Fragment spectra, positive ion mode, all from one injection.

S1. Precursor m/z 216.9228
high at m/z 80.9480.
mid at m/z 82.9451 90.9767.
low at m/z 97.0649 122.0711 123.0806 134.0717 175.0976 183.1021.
Reads as salt cluster ion (C2O2ClF3Na3+). tR 420 s.

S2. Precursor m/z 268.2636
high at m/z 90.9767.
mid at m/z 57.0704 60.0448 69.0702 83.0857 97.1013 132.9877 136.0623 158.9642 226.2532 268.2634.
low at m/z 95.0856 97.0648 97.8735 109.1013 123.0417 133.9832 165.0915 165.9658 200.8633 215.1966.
Best ion formula, uncertain: C17H34NO+. A better scan would help confirm this. Much of the strong signal is not assigned to this ion. tR 429 s.

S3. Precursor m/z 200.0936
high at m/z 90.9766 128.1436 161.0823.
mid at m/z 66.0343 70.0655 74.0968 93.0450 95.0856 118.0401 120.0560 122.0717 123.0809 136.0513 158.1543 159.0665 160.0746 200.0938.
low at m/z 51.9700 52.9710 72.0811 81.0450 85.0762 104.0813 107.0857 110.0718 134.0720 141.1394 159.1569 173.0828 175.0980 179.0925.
Best ion formula, uncertain: C10H10N5+. The call may need more than this one scan. tR 426 s.

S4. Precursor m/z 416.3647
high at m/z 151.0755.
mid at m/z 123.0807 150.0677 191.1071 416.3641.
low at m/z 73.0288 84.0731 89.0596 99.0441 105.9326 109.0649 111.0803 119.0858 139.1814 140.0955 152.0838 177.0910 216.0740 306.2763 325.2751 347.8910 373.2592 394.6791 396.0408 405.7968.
Low-mass fragments fit 123.0807 C8H11O+, 119.0858 C9H11+, 111.0803 C7H11O+, 109.0649 C7H9O+, 99.0441 C5H7O2+, 89.0596 C4H9O2+, 73.0288 C3H5O2+. tR 427 s.

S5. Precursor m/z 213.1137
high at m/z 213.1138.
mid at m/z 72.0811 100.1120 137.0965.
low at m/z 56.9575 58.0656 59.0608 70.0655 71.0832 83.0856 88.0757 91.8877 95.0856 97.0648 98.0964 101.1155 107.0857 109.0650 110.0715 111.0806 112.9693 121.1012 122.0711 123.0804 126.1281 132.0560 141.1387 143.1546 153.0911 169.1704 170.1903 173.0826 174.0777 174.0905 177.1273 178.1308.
Low-mass fragments fit 173.0826 C9H9N4+, 137.0965 C9H13O+, 132.0560 C7H6N3+, 123.0804 C8H11O+, 121.1012 C9H13+, 111.0806 C7H11O+, 109.0650 C7H9O+, 107.0857 C8H11+, 100.1120 C6H14N+, 98.0964 C6H12N+, 97.0648 C6H9O+, 95.0856 C7H11+, 83.0856 C6H11+, 72.0811 C4H10N+, 59.0608 C2H7N2+, 58.0656 C3H8N+. tR 431 s.

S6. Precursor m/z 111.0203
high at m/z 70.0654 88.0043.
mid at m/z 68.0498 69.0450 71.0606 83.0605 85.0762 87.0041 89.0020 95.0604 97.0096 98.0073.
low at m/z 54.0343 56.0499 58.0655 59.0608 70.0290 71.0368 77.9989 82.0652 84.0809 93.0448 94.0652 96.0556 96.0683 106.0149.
No confident match or formula. tR 420 s.

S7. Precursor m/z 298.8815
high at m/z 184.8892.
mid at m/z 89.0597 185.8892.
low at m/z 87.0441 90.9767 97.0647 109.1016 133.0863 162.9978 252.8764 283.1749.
Reads as inorganic or metal-containing ion. tR 421 s.

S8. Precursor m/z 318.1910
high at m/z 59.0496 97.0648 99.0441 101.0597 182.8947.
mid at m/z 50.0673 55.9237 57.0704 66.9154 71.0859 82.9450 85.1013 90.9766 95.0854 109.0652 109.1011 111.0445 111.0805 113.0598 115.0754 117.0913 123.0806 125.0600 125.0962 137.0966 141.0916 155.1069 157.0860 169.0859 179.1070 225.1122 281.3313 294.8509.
Ion C15H28NO6+, likely [M+NH4]+ of C15H24O6; structure open. tR 428 s.
Peaks: 57.0704 = C4H9+; 59.0496 = C3H7O+; 71.0859 = C5H11+; 85.1013 = C6H13+; 95.0854 = C7H11+; 97.0648 = C6H9O+; 99.0441 = C5H7O2+; 101.0597 = C5H9O2+; 109.0652 = C7H9O+; 109.1011 = C8H13+; 111.0445 = C6H7O2+; 111.0805 = C7H11O+; 113.0598 = C6H9O2+; 115.0754 = C6H11O2+; 117.0913 = C6H13O2+; 123.0806 = C8H11O+ (loss of C7H17NO5); 125.0600 = C7H9O2+ (loss of C8H19NO4); 125.0962 = C8H13O+ (loss of C7H15NO5); 137.0966 = C9H13O+ (loss of C6H15NO5); 141.0916 = C8H13O2+ (loss of C7H15NO4); 155.1069 = C9H15O2+ (loss of C6H13NO4); 157.0860 = C8H13O3+ (loss of C7H15NO3); 169.0859 = C9H13O3+ (loss of C6H15NO3); 225.1122 = C12H17O4+ (loss of C3H11NO2)

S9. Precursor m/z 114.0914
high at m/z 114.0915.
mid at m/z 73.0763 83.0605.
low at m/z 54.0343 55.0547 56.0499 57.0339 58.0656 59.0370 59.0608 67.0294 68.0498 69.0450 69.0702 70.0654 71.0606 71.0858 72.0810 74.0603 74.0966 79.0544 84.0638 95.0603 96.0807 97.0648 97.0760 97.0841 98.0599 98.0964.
Ion C6H12NO+, likely [M+H]+ of C6H11NO; structure open. tR 421 s.
Peaks: 54.0343 = C3H4N+ (loss of C3H8O); 55.0547 = C4H7+ (loss of C2H5NO); 56.0499 = C3H6N+ (loss of C3H6O); 57.0339 = C3H5O+ (loss of C3H7N); 58.0656 = C3H8N+ (loss of C3H4O); 68.0498 = C4H6N+ (loss of C2H6O); 69.0702 = C5H9+ (loss of CH3NO); 70.0654 = C4H8N+ (loss of C2H4O); 71.0858 = C5H11+ (loss of HNCO); 72.0810 = C4H10N+ (loss of C2H2O); 74.0603 = C3H8NO+ (loss of C3H4); 79.0544 = C6H7+ (loss of H2O + NH3); 96.0807 = C6H10N+ (loss of H2O); 97.0648 = C6H9O+ (loss of NH3); 98.0599 = C5H8NO+ (loss of CH4); 114.0915 = precursor

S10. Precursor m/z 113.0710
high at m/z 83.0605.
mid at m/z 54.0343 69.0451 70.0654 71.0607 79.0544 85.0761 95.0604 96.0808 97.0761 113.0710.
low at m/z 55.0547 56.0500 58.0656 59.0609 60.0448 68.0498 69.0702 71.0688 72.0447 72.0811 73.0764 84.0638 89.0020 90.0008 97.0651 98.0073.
Ion C5H9N2O+, likely [M+H]+ of C5H8N2O; structure open. tR 428 s.
Peaks: 54.0343 = C3H4N+ (loss of C2H5NO); 56.0500 = C3H6N+ (loss of C2H3NO); 58.0656 = C3H8N+ (loss of C2HNO); 59.0609 = C2H7N2+ (loss of C3H2O); 68.0498 = C4H6N+ (loss of CH3NO); 69.0451 = C3H5N2+ (loss of C2H4O); 70.0654 = C4H8N+ (loss of HNCO); 71.0607 = C3H7N2+ (loss of C2H2O); 72.0447 = C3H6NO+ (loss of C2H3N); 83.0605 = C4H7N2+ (loss of CH2O); 85.0761 = C4H9N2+ (loss of CO); 95.0604 = C5H7N2+ (loss of H2O); 113.0710 = precursor

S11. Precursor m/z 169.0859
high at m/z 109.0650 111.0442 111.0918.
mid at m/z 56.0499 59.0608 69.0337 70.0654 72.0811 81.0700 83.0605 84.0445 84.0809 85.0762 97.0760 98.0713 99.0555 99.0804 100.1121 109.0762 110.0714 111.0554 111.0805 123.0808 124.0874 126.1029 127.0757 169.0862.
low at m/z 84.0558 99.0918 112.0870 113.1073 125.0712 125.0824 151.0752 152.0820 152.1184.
Losses from the precursor: C2H2O to 127.0757, CH2O2 to 123.0808, C2H4O2 to 109.0650. Low-mass fragments fit 152.0820 C7H10N3O+, 127.0757 C7H11O2+, 125.0712 C6H9N2O+, 124.0874 C6H10N3+, 123.0808 C8H11O+, 112.0870 C5H10N3+, 111.0918 C6H11N2+, 111.0805 C7H11O+, 111.0554 C5H7N2O+, 111.0442 C6H7O2+, 110.0714 C5H8N3+, 109.0762 C6H9N2+, 109.0650 C7H9O+, 99.0918 C5H11N2+, 99.0804 C6H11O+, 99.0555 C4H7N2O+, 98.0713 C4H8N3+, 97.0760 C5H9N2+, 81.0700 C6H9+, 69.0337 C4H5O+, 59.0608 C2H7N2+. tR 427 s.

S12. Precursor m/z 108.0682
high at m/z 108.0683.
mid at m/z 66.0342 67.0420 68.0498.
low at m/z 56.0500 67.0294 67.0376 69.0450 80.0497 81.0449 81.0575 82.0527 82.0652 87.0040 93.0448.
Losses from the precursor: HCN to 81.0575. Low-mass fragments fit 93.0448 C5H5N2+, 80.0497 C5H6N+, 69.0450 C3H5N2+, 68.0498 C4H6N+, 67.0294 C3H3N2+, 66.0342 C4H4N+. tR 432 s.

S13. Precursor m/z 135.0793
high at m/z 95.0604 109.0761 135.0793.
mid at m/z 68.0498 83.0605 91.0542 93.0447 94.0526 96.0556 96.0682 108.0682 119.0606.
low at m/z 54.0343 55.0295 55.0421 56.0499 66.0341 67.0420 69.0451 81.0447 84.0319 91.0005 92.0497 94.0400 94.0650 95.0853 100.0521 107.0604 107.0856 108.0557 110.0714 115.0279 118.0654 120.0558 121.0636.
Losses from the precursor: HCN to 108.0682. Low-mass fragments fit 120.0558 C6H6N3+, 119.0606 C7H7N2+, 107.0856 C8H11+, 107.0604 C6H7N2+, 96.0556 C4H6N3+, 95.0604 C5H7N2+, 94.0650 C6H8N+, 93.0447 C5H5N2+, 91.0542 C7H7+, 68.0498 C4H6N+. tR 422 s.

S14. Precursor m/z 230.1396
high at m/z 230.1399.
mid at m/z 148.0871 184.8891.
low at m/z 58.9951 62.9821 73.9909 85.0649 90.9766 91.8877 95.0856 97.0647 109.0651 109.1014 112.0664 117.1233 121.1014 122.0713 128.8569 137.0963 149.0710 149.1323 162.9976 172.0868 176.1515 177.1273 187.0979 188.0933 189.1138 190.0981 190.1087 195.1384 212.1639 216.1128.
Best ion formula, uncertain: C12H16N5+. The call may need more than this one scan. tR 423 s.

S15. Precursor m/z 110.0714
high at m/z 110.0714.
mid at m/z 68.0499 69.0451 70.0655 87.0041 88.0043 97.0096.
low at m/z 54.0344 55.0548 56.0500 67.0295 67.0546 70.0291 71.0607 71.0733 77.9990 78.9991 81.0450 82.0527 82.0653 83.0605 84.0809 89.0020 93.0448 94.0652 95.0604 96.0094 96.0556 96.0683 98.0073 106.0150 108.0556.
Composition C5H8N3+; not identified further. tR 424 s.
Peaks: 56.0500 = C3H6N+ (loss of C2H2N2); 67.0295 = C3H3N2+ (loss of C2H5N); 68.0499 = C4H6N+ (loss of CH2N2); 69.0451 = C3H5N2+ (loss of C2H3N); 70.0655 = C4H8N+ (loss of CN2); 83.0605 = C4H7N2+ (loss of HCN); 93.0448 = C5H5N2+ (loss of NH3); 110.0714 = precursor
